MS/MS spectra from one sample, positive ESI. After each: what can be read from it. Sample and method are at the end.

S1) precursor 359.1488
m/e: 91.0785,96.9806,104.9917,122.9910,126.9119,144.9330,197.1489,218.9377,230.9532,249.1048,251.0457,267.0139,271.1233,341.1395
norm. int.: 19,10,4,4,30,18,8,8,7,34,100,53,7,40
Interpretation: The ion is C20H23O6+. This scan alone may not settle the call. Much of the strong signal is not assigned to this ion. Elutes at 4.8 min.

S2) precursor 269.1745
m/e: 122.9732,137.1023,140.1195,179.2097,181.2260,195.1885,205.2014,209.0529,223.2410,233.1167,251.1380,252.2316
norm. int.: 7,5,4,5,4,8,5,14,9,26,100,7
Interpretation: The ion is C15H25O4+. This scan alone may not settle the call. Much of the strong signal is not assigned to this ion. Elutes at 4.9 min.

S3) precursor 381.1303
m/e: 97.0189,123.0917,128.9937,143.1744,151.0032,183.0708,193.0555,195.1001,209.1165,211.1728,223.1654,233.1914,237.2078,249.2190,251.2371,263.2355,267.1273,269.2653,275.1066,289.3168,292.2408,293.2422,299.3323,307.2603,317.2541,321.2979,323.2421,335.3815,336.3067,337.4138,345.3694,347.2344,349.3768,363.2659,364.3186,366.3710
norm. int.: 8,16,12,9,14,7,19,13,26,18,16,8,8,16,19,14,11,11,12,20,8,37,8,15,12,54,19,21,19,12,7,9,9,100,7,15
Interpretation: Best ion formula, uncertain: C20H22NaO6+. This scan alone may not settle the call. Elutes at 5.0 min.

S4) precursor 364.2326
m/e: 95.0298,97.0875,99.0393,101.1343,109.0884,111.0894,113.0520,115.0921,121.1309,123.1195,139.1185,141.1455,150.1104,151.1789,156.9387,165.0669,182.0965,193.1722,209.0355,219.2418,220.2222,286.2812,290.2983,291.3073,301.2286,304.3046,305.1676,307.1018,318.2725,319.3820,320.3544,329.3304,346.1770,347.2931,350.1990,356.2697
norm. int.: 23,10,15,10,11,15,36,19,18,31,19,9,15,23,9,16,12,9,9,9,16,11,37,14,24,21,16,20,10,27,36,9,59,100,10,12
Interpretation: Best ion formula, uncertain: C17H34NO7+. Another ion of the same compound would help confirm this. Much of the strong signal is not assigned to this ion. Elutes at 5.0 min.

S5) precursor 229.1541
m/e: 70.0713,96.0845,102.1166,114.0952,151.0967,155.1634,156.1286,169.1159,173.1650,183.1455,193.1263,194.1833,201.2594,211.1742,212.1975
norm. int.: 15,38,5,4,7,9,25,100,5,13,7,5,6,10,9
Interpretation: Best ion formula, uncertain: C11H21N2O3+. This scan alone may not settle the call. Much of the strong signal is not assigned to this ion. Elutes at 5.1 min.

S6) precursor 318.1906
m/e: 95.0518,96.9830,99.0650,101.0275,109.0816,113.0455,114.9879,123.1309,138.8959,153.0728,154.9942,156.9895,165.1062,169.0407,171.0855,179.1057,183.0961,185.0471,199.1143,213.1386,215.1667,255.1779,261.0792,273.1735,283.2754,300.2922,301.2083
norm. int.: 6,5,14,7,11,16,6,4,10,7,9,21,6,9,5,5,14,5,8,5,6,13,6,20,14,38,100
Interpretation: Best ion formula, uncertain: C15H28NO6+. This scan alone may not settle the call. Much of the strong signal is not assigned to this ion. Elutes at 5.2 min.

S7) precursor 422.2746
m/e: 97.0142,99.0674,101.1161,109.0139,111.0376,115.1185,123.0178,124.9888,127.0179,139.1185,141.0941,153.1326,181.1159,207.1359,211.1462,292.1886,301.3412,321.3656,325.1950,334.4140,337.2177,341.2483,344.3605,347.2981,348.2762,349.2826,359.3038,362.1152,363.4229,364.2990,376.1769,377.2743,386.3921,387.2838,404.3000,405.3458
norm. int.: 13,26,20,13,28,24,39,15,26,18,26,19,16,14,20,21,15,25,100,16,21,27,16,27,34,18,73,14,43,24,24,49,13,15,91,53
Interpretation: Best ion formula, uncertain: C20H40NO8+. Another ion of the same compound would help confirm this. Much of the strong signal is not assigned to this ion. Elutes at 5.2 min.

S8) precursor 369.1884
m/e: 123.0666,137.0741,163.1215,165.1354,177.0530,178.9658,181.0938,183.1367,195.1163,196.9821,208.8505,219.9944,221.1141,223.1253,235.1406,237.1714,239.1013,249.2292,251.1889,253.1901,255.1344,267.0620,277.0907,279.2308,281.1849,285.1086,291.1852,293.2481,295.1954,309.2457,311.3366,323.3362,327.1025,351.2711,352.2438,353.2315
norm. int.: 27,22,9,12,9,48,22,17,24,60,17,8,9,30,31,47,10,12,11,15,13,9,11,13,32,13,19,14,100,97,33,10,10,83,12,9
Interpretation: Best ion formula, uncertain: C17H30NaO7+. This scan alone may not settle the call. Much of the strong signal is not assigned to this ion. Elutes at 5.2 min.

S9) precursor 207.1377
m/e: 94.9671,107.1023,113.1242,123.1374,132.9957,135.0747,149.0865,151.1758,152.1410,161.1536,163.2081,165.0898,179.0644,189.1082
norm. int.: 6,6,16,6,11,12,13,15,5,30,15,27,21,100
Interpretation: The ion is C13H19O2+. This scan alone may not settle the call. Much of the strong signal is not assigned to this ion. Elutes at 5.3 min.

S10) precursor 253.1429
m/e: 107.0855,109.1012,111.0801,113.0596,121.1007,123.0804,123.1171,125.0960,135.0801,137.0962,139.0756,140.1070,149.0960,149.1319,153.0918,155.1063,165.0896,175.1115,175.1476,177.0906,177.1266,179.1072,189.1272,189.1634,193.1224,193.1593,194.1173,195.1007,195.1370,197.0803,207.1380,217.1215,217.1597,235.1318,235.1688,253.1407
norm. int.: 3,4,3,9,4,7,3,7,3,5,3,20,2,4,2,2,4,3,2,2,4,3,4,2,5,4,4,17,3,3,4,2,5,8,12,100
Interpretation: Mass differences fit H2O to 235.1318, CH2O2 to 207.1380, C2H4O2 to 193.1224, C5H8O4 to 121.1007. Small ions: 155.1063 C9H15O2+, 149.1319 C11H17+, 149.0960 C10H13O+, 139.0756 C8H11O2+, 137.0962 C9H13O+, 135.0801 C9H11O+, 125.0960 C8H13O+, 123.1171 C9H15+, 123.0804 C8H11O+, 121.1007 C9H13+, 113.0596 C6H9O2+, 111.0801 C7H11O+, 109.1012 C8H13+, 107.0855 C8H11+. Elutes at 5.3 min.

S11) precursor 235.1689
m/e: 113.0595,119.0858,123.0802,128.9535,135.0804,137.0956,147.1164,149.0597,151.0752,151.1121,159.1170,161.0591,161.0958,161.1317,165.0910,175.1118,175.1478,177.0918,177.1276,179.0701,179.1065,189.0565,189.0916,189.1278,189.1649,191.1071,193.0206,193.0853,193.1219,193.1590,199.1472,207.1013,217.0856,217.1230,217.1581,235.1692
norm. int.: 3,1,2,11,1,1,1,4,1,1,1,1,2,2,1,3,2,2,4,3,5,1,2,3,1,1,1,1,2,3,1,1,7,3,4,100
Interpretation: Best ion formula, uncertain: C15H23O2+. Elutes at 5.3 min.
Annotated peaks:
  113.0595 C6H9O2+
  119.0858 C9H11+
  123.0802 C8H11O+
  135.0804 C9H11O+
  137.0956 C9H13O+
  147.1164 C11H15+
  149.0597 C9H9O2+
  151.0752 C9H11O2+
  151.1121 C10H15O+
  159.1170 C12H15+
  161.0958 C11H13O+
  161.1317 C12H17+
  165.0910 C10H13O2+
  175.1118 C12H15O+
  175.1478 C13H19+
  177.0918 C11H13O2+
  177.1276 C12H17O+
  179.1065 C11H15O2+
  189.1278 C13H17O+
  191.1071 C12H15O2+
  193.1219 C12H17O2+
  193.1590 C13H21O+
  199.1472 C15H19+
  217.1581 C15H21O+
  235.1692 C15H23O2+ (precursor)

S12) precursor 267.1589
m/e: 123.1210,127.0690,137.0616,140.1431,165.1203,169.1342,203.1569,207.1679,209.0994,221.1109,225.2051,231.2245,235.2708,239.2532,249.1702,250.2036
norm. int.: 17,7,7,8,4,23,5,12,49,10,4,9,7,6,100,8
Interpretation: The ion is C15H23O4+. This scan alone may not settle the call. Much of the strong signal is not assigned to this ion. Elutes at 5.4 min.

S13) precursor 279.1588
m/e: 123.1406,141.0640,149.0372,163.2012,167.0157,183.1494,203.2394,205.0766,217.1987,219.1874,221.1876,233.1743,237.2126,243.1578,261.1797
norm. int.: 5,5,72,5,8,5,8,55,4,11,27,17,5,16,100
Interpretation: The ion is C16H23O4+. This scan alone may not settle the call. Much of the strong signal is not assigned to this ion. Elutes at 5.6 min.

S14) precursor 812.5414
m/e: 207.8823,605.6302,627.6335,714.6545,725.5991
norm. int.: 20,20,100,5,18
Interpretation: Best ion formula, uncertain: C44H79NO10P+. Another ion of the same compound would help confirm this. Much of the strong signal is not assigned to this ion. Elutes at 5.6 min.

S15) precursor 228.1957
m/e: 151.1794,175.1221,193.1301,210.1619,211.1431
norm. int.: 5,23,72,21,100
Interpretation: Best ion formula, uncertain: C13H26NO2+. This scan alone may not settle the call. Much of the strong signal is not assigned to this ion. Elutes at 5.7 min.

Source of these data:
Species: Homo sapiens
Acquired on: LTQ Orbitrap Velos
Material: Calu-3 2B4 cells
Time: 0 hours
Treatment: mock infection
Method: lipidomics, positive mode
Title: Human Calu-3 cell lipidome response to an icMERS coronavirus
